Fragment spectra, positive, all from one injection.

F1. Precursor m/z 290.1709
s, >50%: [70.066 [C4H8N+],112.076 [C6H10NO+]]
m, 10-50%: [88.040 [C3H6NO2+],114.055 [C5H8NO2+],116.071 [C5H10NO2+],203.103 [C8H15N2O4+],245.113 [C10H17N2O5+]]
w, <10%: [74.061 [C3H8NO+],82.066 [C5H8N+],86.061 [C4H8NO+],86.097 [C5H12N+],96.045 [C5H6NO+],120.081 [C8H10N+],128.071 [C6H10NO2+],138.055 [C7H8NO2+],159.077 [C6H11N2O3+],217.118 [C9H17N2O4+],227.102 [C10H15N2O4+]]
Which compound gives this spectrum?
Best ion formula, uncertain: C12H24N3O5+. RT = 5.9 min

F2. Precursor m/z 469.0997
s, >50%: [165.064 [C6H10N2NaO2+],266.009]
m, 10-50%: [120.042 [C5H7NNaO+],166.047 [C6H9NNaO3+],191.043 [C7H8N2NaO3+],193.041,209.054 [C7H10N2NaO4+],222.020,244.088,252.072 [C8H14NO8+],288.078 [C12H15N3NaO2S+],318.089 [C13H17N3NaO3S+],332.066,336.098,364.095 [C14H19N3NaO5S+],380.089 [C14H19N3NaO6S+]]
w, <10%: [271.051,303.065 [C11H15N2O6S+]]
Which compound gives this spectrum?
Likely Cephamycin C, COC1(NC(=O)CCCC(N)C(=O)O)C(=O)N2C(C(=O)O)=C(COC(N)=O)CSC21 or a close isomer (C16H22N4O9S, [M+Na]+). RT = 6.0 min.
Ranked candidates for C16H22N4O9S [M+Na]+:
Cephamycin C, COC1(NC(=O)CCCC(N)C(=O)O)C(=O)N2C(C(=O)O)=C(COC(N)=O)CSC21 (0.43)
COC1C(=O)N2C(C(=O)O)=C(COC(N)=O)C(NC(=O)CCCC(N)C(=O)O)SC12 (0.04)
none of these (0.53)

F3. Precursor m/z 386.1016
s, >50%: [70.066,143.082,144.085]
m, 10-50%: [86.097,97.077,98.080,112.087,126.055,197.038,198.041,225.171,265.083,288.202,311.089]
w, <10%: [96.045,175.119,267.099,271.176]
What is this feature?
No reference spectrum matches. Formula: undetermined. Small ions: 143.082 C6H11N2O2+, 126.055 C6H8NO2+, 112.087 C5H10N3+, 97.077 C5H9N2+, 96.045 C5H6NO+, 86.097 C5H12N+. RT = 6.4 min

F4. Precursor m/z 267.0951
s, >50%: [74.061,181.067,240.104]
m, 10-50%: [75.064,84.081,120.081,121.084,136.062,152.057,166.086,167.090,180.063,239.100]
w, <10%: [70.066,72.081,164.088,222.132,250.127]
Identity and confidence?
Ion formula C10H16N2NaO5+; adduct and structure open. This ion alone may not settle the call. RT = 6.4 min

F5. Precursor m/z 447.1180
s, >50%: [143.081 [C6H11N2O2+]]
m, 10-50%: [97.076 [C5H9N2+],197.038 [C8H9N2O2S+],215.048 [C8H11N2O3S+],264.080 [C12H14N3O2S+]]
w, <10%: [98.060 [C5H8NO+],114.037,137.071 [C7H9N2O+],138.079,139.032,139.087,144.065 [C6H10NO3+],151.032 [C7H7N2S+],169.043,171.059 [C7H11N2OS+],185.092 [C8H13N2O3+],266.096,310.085 [C13H16N3O4S+]]
Annotation?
[M+H]+ of C16H22N4O9S; best candidate, uncertain: Cephamycin C, COC1(NC(=O)CCCC(N)C(=O)O)C(=O)N2C(C(=O)O)=C(COC(N)=O)CSC21. RT = 6.5 min.
Ranked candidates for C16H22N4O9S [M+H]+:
Cephamycin C, COC1(NC(=O)CCCC(N)C(=O)O)C(=O)N2C(C(=O)O)=C(COC(N)=O)CSC21 (0.69)
none of these (0.31)

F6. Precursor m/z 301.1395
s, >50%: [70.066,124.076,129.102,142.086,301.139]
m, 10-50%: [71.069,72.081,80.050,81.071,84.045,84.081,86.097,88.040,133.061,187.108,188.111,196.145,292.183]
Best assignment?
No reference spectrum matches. Formula: undetermined. Small ions: 142.086 C7H12NO2+, 129.102 C6H13N2O+, 124.076 C7H10NO+, 88.040 C3H6NO2+, 86.097 C5H12N+, 84.081 C5H10N+, 84.045 C4H6NO+, 81.071 C6H9+, 80.050 C5H6N+. Possible markers: 86.097 (leucine or isoleucine immonium), 84.081 (lysine or pipecolate immonium), 84.045 (glutamate or glutamine fragment). RT = 6.5 min

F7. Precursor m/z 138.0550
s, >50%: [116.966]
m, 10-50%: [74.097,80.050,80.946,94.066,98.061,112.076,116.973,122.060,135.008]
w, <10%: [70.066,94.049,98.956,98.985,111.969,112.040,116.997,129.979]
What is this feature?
Ion formula C7H8NO2+; adduct and structure open. Much of the strong signal is not assigned to this ion. RT = 6.6 min

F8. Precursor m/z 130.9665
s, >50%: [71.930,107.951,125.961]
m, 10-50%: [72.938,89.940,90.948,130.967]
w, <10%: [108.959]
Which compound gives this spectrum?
Reads as inorganic or metal-containing ion. RT = 6.6 min

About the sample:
Organism or sample type: Streptomyces clavuligerus
Run details: strain: ATCC 27064
Project: Streptomyces clavuligerus Lab
Accession: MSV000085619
